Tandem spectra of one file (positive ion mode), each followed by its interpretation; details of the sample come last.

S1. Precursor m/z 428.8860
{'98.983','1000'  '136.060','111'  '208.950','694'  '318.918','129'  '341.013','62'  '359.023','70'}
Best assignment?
Likely inorganic or metal-containing ion. tR 3.5 min.

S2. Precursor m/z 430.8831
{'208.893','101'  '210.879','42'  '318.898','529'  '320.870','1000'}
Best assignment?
Likely inorganic or metal-containing ion. A better scan would help confirm this. tR 3.4 min.

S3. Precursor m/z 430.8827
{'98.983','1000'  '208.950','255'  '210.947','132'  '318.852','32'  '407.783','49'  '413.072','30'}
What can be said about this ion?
Likely inorganic or metal-containing ion. tR 2.1 min.

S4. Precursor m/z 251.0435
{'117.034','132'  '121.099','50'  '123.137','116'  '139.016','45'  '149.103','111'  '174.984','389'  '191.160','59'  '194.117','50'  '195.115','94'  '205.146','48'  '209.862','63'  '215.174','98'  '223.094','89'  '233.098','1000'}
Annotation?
Likely inorganic or metal-containing ion. A better scan would help confirm this. tR 2.2 min.

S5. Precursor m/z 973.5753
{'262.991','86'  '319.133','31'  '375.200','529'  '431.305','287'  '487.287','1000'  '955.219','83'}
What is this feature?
Tentative composition C54H82N2NaO12+. A better scan would help confirm this. tR 2.9 min.

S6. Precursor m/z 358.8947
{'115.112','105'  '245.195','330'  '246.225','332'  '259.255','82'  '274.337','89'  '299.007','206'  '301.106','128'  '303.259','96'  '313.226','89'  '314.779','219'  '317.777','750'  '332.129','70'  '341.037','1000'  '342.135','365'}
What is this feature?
Likely inorganic or metal-containing ion. A better scan would help confirm this. tR 2.0 min.

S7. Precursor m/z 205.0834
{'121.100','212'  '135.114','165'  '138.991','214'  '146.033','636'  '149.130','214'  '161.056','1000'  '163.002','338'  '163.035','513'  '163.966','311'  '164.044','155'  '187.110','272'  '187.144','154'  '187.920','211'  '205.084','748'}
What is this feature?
Precursor loses C3H6 to 163.035. tR 1.8 min.

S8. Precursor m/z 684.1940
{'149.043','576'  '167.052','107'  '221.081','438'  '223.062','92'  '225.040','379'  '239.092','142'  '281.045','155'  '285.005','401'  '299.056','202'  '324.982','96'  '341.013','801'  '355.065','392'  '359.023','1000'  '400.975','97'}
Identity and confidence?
Likely siloxane background ion. tR 1.7 min.

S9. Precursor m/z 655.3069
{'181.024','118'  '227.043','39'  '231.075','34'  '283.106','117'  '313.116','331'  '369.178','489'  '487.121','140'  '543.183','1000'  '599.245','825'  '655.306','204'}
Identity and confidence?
Candidate ion formulas, none certain: C31H47N2O13+ (98% of fragment height). Precursor loses C4H8 to 599.245. tR 2.9 min.

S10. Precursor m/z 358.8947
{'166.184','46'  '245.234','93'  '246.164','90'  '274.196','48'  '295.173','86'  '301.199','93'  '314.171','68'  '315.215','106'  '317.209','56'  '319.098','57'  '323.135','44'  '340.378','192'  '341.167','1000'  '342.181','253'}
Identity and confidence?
Likely inorganic or metal-containing ion. A better scan would help confirm this. tR 4.0 min.

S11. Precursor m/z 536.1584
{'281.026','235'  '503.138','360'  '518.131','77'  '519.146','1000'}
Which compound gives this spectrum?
Likely siloxane background ion. A better scan would help confirm this. tR 4.1 min.

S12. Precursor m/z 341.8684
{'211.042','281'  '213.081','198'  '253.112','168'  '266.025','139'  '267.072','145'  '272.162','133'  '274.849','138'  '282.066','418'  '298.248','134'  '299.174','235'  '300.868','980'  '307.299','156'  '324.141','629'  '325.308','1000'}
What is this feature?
Likely inorganic or metal-containing ion. A better scan would help confirm this. tR 2.1 min.

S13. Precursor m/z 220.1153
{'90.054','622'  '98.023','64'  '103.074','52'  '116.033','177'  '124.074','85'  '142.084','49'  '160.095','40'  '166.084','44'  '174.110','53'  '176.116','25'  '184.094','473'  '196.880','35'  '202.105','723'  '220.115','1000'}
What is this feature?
Precursor loses H2O to 202.105, 2 H2O to 184.094. tR 2.7 min.

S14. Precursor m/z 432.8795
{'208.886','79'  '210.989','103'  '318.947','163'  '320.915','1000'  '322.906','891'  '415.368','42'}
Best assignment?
Likely inorganic or metal-containing ion. tR 2.1 min.

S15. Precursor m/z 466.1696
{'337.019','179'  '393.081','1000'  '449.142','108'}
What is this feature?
Candidate ion formulas, none certain: C22H28NO10+ (89% of fragment height). If right, neutral C22H24O10, [M+NH4]+. Assuming C22H28NO10+: peaks explained: 449.142 C22H25O10+, 393.081 C18H17O10+, 337.019 C14H9O10+. Precursor loses NH3 to 449.142. tR 2.7 min.

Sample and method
Species: Homo sapiens
Instrument: LTQ Orbitrap Velos
Extract: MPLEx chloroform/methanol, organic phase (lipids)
Treatment: pandemic H1N1 influenza virus (Cal04)
Time: 7 h
Material: cultured lung cells, lipid extract
Strain: Calu-3
Method: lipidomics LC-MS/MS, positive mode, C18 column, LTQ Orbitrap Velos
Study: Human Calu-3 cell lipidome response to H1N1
